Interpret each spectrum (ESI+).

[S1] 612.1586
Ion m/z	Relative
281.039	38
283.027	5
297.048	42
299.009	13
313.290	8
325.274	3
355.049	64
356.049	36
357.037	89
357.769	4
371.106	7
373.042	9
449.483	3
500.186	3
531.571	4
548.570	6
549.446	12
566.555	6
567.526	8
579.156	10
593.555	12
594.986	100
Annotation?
Reads as siloxane background ion. This scan alone may not settle the call. Retention 36.7 min.

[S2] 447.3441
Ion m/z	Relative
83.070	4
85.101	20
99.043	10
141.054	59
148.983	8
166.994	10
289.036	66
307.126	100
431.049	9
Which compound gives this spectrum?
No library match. Formula: undetermined. Low-mass fragments fit 141.054 C7H9O3+, 85.101 C6H13+. Retention 36.7 min.

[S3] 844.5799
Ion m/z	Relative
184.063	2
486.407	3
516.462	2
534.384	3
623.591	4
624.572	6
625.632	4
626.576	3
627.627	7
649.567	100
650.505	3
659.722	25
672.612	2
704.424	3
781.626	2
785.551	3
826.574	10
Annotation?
Tentative composition C49H83NO8P+. Retention 36.8 min.
Fragment ions: m/z 826.574 C49H81NO7P+ (H2O lost)

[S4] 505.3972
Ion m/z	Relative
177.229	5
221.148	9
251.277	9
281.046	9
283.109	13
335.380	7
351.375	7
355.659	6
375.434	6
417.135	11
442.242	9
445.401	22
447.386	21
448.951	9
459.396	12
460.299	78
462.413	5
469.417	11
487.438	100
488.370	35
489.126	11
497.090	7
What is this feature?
Tentative composition C30H53N2O4+. Much of the strong signal is not assigned to this ion. Retention 36.9 min.

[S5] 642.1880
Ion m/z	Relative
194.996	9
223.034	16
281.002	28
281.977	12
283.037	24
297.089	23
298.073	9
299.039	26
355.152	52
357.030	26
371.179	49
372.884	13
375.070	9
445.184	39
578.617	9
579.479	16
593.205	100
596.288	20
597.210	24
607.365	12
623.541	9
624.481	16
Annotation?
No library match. Formula candidates: C26H38NNaO14P+ (77% of fragment height). Retention 36.9 min.

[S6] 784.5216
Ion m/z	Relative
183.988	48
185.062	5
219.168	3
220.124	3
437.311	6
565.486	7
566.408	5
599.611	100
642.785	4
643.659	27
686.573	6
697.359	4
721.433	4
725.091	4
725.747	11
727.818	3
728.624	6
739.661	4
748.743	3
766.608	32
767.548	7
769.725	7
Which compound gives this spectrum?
Tentative composition C48H70N3O6+. Another ion of the same compound would help confirm this. Much of the strong signal is not assigned to this ion. Retention 36.9 min.

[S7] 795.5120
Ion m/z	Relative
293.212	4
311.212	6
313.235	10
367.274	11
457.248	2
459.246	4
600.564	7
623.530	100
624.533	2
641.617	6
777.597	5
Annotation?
Ion C44H76O10P+, likely [M+H-H2O]+ of C44H77O11P; structure open. Likely class: Glycerophospholipids. This scan alone may not settle the call. Retention 37.0 min.
Fragment ions: m/z 313.235 C18H33O4+

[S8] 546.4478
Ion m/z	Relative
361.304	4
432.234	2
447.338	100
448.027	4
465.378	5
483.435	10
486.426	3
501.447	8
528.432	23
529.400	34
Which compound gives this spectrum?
Tentative composition C34H60NO4+. Retention 37.1 min.

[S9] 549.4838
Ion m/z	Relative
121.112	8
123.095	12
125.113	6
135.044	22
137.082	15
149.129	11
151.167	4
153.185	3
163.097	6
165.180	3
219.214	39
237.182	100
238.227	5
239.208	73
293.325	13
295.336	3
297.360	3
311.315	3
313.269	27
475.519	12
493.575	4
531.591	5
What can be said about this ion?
Tentative composition C35H65O4+. Retention 37.5 min.

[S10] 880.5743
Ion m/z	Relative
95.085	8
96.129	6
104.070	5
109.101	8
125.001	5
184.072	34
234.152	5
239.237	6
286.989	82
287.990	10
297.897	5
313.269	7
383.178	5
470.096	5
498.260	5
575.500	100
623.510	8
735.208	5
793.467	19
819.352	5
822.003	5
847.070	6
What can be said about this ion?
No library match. Formula: undetermined. Low-mass fragments fit 109.101 C8H13+, 104.070 C4H10NO2+, 95.085 C7H11+. Retention 37.6 min.

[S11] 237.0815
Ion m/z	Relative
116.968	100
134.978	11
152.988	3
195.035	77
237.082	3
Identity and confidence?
Reads as calcium adduct ion (CaC8H21O3S+). Retention 37.6 min.

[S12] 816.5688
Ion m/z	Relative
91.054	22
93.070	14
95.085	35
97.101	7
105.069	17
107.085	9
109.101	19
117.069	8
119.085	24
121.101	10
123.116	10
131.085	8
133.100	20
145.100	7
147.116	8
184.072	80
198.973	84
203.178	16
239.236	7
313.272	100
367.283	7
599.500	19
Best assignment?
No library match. Formula: undetermined. Low-mass fragments fit 147.116 C11H15+, 145.100 C11H13+, 133.100 C10H13+, 131.085 C10H11+, 123.116 C9H15+, 121.101 C9H13+, 119.085 C9H11+, 117.069 C9H9+, 109.101 C8H13+, 107.085 C8H11+, 105.069 C8H9+, 97.101 C7H13+, 95.085 C7H11+, 93.070 C7H9+, 91.054 C7H7+. Commonly read as 91.054 (benzyl or tropylium), though other structures fit. Retention 37.8 min.

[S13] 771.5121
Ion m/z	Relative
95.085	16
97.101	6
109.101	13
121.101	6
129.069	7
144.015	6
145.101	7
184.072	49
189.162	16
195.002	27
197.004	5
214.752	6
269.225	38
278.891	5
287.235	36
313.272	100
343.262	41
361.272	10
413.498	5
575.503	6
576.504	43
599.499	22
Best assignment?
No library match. Formula: undetermined. Low-mass fragments fit 145.101 C11H13+, 129.069 C10H9+, 121.101 C9H13+, 109.101 C8H13+, 97.101 C7H13+, 95.085 C7H11+. Retention 37.8 min.

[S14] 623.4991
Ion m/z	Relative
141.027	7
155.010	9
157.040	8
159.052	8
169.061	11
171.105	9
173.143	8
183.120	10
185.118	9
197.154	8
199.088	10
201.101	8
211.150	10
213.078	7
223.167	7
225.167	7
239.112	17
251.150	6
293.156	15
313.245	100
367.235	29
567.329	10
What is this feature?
The ion is C41H67O4+. This scan alone may not settle the call. Much of the strong signal is not assigned to this ion. Retention 37.8 min.

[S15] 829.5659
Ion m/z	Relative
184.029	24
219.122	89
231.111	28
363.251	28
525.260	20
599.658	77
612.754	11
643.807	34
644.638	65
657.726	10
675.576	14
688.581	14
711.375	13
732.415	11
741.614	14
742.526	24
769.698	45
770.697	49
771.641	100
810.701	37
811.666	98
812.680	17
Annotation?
Tentative composition C44H82N2O10P+. This scan alone may not settle the call. Much of the strong signal is not assigned to this ion. Retention 37.8 min.

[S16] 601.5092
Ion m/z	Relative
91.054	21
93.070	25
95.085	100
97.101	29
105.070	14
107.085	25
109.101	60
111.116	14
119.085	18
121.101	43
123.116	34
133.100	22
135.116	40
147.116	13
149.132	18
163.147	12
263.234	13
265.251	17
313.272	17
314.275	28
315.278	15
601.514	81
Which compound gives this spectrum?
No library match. Formula candidates: C34H69N2O6+ (91% of fragment height). Low-mass fragments fit 163.147 C12H19+, 149.132 C11H17+, 147.116 C11H15+, 135.116 C10H15+, 133.100 C10H13+, 123.116 C9H15+, 121.101 C9H13+, 119.085 C9H11+, 111.116 C8H15+, 109.101 C8H13+, 107.085 C8H11+, 105.070 C8H9+, 97.101 C7H13+, 95.085 C7H11+, 93.070 C7H9+, 91.054 C7H7+. Commonly read as 91.054 (benzyl or tropylium), though other structures fit. Retention 38.0 min.

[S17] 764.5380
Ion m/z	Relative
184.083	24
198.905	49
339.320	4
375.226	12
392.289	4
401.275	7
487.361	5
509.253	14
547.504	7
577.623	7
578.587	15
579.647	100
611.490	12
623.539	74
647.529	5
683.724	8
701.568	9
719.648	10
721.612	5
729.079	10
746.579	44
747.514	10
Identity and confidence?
The ion is C40H79NO10P+. This scan alone may not settle the call. Much of the strong signal is not assigned to this ion. Retention 38.1 min.

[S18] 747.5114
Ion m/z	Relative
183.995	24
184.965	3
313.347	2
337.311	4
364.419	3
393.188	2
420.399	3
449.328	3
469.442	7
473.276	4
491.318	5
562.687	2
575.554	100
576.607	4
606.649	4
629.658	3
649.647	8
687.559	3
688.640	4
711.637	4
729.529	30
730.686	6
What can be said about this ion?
Tentative composition C40H76O10P+. This scan alone may not settle the call. Retention 38.3 min.

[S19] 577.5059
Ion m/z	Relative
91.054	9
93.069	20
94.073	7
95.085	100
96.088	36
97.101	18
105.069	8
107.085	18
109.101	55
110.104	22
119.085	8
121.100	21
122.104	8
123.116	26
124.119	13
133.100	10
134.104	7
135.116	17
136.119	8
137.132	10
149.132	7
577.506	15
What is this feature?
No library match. Formula: undetermined. Low-mass fragments fit 149.132 C11H17+, 137.132 C10H17+, 135.116 C10H15+, 133.100 C10H13+, 123.116 C9H15+, 121.100 C9H13+, 119.085 C9H11+, 109.101 C8H13+, 107.085 C8H11+, 105.069 C8H9+, 97.101 C7H13+, 95.085 C7H11+, 93.069 C7H9+, 91.054 C7H7+. Retention 38.3 min.

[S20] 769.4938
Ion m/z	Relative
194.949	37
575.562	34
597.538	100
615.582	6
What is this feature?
The ion is C40H75NaO10P+. This scan alone may not settle the call. Retention 38.4 min.

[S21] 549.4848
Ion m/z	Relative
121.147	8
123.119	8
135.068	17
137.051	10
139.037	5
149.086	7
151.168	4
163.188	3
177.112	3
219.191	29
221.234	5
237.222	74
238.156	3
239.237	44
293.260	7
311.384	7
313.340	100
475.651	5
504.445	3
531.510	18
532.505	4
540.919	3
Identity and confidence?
The ion is C35H65O4+. This scan alone may not settle the call. Retention 38.6 min.

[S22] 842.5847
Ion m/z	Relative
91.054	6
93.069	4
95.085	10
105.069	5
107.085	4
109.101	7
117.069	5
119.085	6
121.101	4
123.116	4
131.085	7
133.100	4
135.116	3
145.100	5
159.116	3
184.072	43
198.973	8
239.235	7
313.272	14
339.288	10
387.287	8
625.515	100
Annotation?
Tentatively the lipid PC 38:4;O2 (C46H84NO10P, [M+H]+). The call may need more than this one scan. Retention 38.6 min.
Fragment ions: m/z 91.054 C7H7+; m/z 93.069 C7H9+; m/z 95.085 C7H11+; m/z 105.069 C8H9+; m/z 109.101 C8H13+; m/z 117.069 C9H9+; m/z 119.085 C9H11+; m/z 121.101 C9H13+; m/z 131.085 C10H11+; m/z 133.100 C10H13+; m/z 145.100 C11H13+; m/z 184.072 C5H15NO4P+; m/z 239.235 C16H31O+; m/z 313.272 C19H37O3+; m/z 339.288 C21H39O3+; m/z 387.287 C25H39O3+

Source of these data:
Source: Mus musculus
Mass spectrometer: LTQ Orbitrap Velos Pro
Time: 7 days
Method: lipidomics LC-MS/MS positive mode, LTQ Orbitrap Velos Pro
Material: lung
Data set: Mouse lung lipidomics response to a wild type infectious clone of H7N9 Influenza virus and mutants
Keywords: omics, lipidomics, H7N9
MassIVE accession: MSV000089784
